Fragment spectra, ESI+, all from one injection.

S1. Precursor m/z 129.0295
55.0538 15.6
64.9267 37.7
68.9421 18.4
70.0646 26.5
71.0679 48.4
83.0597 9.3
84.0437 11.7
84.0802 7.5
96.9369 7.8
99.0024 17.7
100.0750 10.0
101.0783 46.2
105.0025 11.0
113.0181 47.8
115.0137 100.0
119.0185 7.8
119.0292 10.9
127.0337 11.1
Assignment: Likely magnesium adduct ion: MgC6H5N2+. (p = 0.91). Eluted at 1058 s.

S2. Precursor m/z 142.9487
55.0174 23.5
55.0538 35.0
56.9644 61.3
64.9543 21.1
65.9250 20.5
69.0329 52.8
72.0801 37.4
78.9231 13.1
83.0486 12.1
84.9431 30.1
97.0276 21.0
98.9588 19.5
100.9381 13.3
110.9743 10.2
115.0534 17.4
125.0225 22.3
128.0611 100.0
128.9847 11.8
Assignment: Mass differences fit C2H2O to 100.9381, CO2 to 98.9588. Eluted at 1058 s.

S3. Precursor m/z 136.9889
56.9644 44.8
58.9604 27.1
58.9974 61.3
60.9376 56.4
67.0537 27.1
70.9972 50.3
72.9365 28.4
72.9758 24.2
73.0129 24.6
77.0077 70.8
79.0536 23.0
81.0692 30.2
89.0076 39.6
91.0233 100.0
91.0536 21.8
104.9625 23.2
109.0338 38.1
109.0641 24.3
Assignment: Likely iron adduct ion: FeC2H9O3+. A better scan would help confirm this. (p = 0.95). Eluted at 1058 s.

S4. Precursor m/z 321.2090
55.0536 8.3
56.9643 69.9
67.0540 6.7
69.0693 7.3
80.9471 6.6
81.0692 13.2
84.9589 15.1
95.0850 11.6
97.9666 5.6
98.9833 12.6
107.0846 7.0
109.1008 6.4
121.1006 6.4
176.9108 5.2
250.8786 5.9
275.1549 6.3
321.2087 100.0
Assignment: Small ions: 121.1006 C9H13+, 109.1008 C8H13+, 107.0846 C8H11+, 95.0850 C7H11+, 81.0692 C6H9+, 69.0693 C5H9+, 67.0540 C5H7+, 55.0536 C4H7+. Eluted at 1058 s.

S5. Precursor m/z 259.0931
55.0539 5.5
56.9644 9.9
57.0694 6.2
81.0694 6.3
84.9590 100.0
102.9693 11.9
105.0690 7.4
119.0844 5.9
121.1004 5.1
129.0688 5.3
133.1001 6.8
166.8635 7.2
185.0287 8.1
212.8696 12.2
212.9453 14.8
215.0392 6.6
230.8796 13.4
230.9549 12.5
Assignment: Tentative composition C13H16NaO4+. This spectrum alone may not be enough to confirm it. Some main peaks are unassigned, so the spectrum may be mixed. Eluted at 1058 s.

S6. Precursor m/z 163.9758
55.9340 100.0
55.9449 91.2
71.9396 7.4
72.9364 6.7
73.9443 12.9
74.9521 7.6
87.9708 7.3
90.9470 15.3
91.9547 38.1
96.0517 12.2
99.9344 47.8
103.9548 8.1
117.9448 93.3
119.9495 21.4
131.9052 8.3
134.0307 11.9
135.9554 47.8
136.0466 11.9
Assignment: Likely inorganic or metal-containing ion. (p = 0.80). Eluted at 1059 s.

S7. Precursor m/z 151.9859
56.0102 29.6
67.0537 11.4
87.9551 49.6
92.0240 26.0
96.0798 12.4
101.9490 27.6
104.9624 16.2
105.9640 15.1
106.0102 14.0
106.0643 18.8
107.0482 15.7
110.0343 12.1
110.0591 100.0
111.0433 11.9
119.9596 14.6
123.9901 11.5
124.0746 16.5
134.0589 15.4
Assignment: Mass differences fit CO to 123.9901, CH4O to 119.9596. Eluted at 1059 s.

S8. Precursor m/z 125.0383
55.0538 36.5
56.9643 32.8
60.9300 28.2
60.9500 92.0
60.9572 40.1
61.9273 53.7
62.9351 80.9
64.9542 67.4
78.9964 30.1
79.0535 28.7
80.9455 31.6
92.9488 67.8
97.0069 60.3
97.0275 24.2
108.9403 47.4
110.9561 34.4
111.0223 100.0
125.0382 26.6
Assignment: Mass differences fit C2H4 to 97.0069, C2H6O to 78.9964. Eluted at 1059 s.

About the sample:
Species: Homo sapiens
Acquired on: Orbitrap Fusion Lumos
Preparation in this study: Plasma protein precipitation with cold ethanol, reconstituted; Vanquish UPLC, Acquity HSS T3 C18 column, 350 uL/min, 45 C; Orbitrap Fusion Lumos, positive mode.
This injection: method: C18 HSS T3, positive mode; group: suite 2 material B; material: plasma (NIST RM 8231 suite); extract: cold ethanol protein precipitation
Project: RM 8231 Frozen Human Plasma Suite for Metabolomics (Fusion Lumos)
